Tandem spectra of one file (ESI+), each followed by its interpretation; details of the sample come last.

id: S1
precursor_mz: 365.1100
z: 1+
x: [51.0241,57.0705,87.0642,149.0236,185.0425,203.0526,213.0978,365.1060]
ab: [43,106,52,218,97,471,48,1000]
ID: Fragments with one fitting formula: 57.0705 C4H9+, 51.0241 C4H3+. Tentative formulas, best first: C15H17N4O7+ (91% of fragment height). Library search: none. Observed at 130 s.

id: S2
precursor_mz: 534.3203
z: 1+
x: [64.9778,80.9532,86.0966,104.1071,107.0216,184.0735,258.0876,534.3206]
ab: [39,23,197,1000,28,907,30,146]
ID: Probably PC 18:2, C26H48NO8P, as [M+H]+. Confidence 0.88. Observed at 264 s.
Assigned peaks: 534.3206 C26H49NO8P+ (precursor); 184.0735 C5H15NO4P+; 104.1071 C5H14NO+; 86.0966 C5H12N+

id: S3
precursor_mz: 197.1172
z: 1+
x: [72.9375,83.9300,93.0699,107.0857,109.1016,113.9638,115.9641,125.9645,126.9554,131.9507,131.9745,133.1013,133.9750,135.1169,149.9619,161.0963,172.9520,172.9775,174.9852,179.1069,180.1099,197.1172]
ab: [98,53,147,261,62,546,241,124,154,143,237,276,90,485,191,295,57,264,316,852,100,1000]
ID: [M+H]+ of C11H16O3; best candidate, uncertain: Loliolide, CC1(C)CC(O)CC2(C)OC(=O)C=C12. Observed at 151 s.

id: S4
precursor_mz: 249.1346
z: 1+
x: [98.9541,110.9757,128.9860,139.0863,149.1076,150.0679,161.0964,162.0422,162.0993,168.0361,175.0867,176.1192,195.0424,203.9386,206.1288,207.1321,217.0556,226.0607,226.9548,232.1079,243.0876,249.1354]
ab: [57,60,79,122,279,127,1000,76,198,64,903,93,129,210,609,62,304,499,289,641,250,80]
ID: Mass differences fit NH3 to 232.1079, HNCO to 206.1288. Tentative formulas, best first: C12H17N4O2+ (54% of fragment height). If right, neutral C12H16N4O2, [M+H]+. Under C12H17N4O2+: fragment formulas: 232.1079 C12H14N3O2+, 206.1288 C11H16N3O+, 176.1192 C10H14N3+, 175.0867 C10H11N2O+, 149.1076 C9H13N2+, 139.0863 C7H11N2O+. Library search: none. Observed at 121 s.

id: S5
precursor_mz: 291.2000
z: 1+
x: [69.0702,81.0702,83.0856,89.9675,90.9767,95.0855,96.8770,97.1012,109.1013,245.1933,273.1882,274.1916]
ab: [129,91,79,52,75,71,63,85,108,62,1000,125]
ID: Ion C15H31O3S+, likely [M+H]+ of C15H30O3S; structure open. Confidence 0.74. Observed at 264 s.
Assigned peaks: 273.1882 C15H29O2S+ (loss of H2O); 245.1933 C14H29OS+ (loss of CH2O2); 109.1013 C8H13+; 97.1012 C7H13+; 95.0855 C7H11+; 83.0856 C6H11+; 81.0702 C6H9+; 69.0702 C5H9+

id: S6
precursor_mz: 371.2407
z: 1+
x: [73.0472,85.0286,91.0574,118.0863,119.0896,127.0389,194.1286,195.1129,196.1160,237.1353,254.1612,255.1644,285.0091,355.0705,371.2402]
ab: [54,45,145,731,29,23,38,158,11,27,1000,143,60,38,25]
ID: Fragments with one fitting formula: 118.0863 C5H12NO2+. Formula: undetermined. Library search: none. Observed at 29 s.

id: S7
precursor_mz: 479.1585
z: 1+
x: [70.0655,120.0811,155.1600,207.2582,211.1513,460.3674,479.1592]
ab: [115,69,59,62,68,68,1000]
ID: The ion is C24H28KN2O6+. Another ion of the same compound would help confirm this. Observed at 191 s.

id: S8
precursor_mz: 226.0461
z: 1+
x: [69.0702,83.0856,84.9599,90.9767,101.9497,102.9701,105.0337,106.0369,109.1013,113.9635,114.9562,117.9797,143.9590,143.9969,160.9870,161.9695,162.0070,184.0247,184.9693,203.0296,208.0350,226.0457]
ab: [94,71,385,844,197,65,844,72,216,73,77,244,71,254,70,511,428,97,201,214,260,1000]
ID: Mass differences fit H2O to 208.0350. Fragments with one fitting formula: 69.0702 C5H9+. Formula: undetermined. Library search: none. Observed at 153 s.

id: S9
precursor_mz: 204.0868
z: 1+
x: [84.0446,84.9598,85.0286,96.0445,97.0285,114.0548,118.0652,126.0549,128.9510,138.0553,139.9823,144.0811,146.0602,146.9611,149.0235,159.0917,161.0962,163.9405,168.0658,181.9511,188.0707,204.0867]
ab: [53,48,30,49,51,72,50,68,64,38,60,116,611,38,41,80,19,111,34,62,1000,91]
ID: The ion is C8H14NO5+. A better scan would help confirm this. Some main peaks are unassigned, so the spectrum may be mixed. Observed at 56 s.

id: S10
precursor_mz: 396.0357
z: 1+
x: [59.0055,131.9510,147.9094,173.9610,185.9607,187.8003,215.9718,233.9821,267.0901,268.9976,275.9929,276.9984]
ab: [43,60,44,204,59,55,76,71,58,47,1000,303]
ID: Reads as inorganic or metal-containing ion. Confidence 0.80. Observed at 30 s.

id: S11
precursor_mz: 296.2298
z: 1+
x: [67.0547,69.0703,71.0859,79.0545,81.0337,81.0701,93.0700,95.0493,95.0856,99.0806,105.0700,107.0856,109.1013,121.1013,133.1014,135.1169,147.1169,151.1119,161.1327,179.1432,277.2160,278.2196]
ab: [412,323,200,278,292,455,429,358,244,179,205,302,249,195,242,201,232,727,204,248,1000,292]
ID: Tentatively the lipid FA 18:3;O (C18H30O3, [M+H]+). The selected precursor is its M+1 isotope peak. Confidence 0.51. Observed at 316 s.

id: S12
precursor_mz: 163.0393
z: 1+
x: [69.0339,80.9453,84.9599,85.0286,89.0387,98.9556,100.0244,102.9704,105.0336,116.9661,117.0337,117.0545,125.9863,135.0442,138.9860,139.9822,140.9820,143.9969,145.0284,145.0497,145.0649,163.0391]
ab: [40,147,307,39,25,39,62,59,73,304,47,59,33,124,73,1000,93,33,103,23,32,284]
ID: Ion formula probably C9H7O3+. Some main peaks are unassigned, so the spectrum may be mixed. Observed at 107 s.

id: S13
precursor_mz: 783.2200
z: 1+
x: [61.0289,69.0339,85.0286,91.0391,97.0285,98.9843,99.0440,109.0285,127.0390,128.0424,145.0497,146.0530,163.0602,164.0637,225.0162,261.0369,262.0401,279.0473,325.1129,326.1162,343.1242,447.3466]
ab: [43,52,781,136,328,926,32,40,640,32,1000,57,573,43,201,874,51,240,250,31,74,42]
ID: Fragments with one fitting formula: 91.0391 C3H7O3+, 85.0286 C4H5O2+. Formula: undetermined. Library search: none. Observed at 21 s.

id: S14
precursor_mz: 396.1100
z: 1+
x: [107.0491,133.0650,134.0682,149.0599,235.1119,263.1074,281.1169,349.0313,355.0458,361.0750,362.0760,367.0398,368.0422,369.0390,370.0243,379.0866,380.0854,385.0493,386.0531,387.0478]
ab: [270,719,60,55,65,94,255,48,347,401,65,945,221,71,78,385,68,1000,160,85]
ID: Ion formula probably C18H22NO7S+. Some main peaks are unassigned, so the spectrum may be mixed. Observed at 185 s.

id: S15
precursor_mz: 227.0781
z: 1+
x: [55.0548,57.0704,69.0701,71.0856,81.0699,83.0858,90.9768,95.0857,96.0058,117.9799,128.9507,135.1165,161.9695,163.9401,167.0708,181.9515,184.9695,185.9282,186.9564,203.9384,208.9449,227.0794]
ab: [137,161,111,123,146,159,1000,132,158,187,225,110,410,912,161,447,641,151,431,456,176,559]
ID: Fragments with one fitting formula: 95.0857 C7H11+, 81.0699 C6H9+, 71.0856 C5H11+, 69.0701 C5H9+, 57.0704 C4H9+, 55.0548 C4H7+. Formula: undetermined. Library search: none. Observed at 61 s.

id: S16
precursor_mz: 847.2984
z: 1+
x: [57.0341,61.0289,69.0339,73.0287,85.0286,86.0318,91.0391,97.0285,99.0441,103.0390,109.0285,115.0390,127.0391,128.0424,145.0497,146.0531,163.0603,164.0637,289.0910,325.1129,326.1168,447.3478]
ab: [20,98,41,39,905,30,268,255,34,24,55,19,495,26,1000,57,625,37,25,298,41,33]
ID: Fragments with one fitting formula: 91.0391 C3H7O3+, 85.0286 C4H5O2+, 61.0289 C2H5O2+. Formula: undetermined. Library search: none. Observed at 20 s.

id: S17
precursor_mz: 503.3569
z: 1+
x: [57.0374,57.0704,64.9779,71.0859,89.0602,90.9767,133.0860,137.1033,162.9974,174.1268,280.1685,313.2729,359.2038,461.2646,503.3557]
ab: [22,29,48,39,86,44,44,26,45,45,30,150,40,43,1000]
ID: Ion C25H52NaO8+, likely [M+Na]+ of C25H52O8; structure open. Another ion of the same compound would help confirm this. Confidence 0.85. Observed at 321 s.
Assigned peaks: 503.3557 C25H52NaO8+ (precursor); 359.2038 C16H32NaO7+; 313.2729 C19H37O3+; 133.0860 C6H13O3+; 89.0602 C4H9O2+; 71.0859 C5H11+; 57.0704 C4H9+

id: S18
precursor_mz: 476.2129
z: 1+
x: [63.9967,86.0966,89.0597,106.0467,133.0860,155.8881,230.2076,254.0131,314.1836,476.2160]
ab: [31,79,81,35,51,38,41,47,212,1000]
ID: Fragments with one fitting formula: 89.0597 C4H9O2+, 86.0966 C5H12N+. Formula: undetermined. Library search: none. Observed at 139 s.

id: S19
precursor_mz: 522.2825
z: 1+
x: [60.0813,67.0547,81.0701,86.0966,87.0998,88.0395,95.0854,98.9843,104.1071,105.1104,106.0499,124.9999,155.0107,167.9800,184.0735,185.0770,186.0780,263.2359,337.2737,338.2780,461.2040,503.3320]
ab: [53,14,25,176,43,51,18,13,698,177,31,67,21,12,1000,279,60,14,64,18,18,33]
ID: Ion formula probably C22H46NNaO9P+. Another ion of the same compound would help confirm this. Confidence 0.53. Observed at 302 s.
Assigned peaks: 104.1071 C5H14NO+; 88.0395 C3H6NO2+; 86.0966 C5H12N+; 60.0813 C3H10N+

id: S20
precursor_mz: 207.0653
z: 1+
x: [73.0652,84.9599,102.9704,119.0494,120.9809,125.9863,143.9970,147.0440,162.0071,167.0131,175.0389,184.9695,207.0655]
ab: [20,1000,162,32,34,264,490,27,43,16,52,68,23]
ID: Probably not a sample metabolite as such: calcium adduct ion, CaC5H15N2O4+. Confidence 0.91. Observed at 127 s.

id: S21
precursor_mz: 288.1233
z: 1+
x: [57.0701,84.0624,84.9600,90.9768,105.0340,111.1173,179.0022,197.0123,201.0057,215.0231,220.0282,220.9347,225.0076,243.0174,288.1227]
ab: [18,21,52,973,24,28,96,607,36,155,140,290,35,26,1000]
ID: Ion formula probably C16H18NO4+. Another ion of the same compound would help confirm this. Some main peaks are unassigned, so the spectrum may be mixed. Observed at 152 s.

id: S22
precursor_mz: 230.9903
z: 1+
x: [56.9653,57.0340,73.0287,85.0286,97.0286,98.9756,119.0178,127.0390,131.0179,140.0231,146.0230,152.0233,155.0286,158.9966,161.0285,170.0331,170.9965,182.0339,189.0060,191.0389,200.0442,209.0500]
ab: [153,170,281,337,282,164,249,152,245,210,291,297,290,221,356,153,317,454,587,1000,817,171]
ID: Fragments with one fitting formula: 73.0287 C3H5O2+. Formula: undetermined. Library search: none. Observed at 23 s.

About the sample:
Mass spectrometer: Q Exactive
Treatment: control diet
Run type: medium control
Material: food
Data set: ONR RatStudy
Accession: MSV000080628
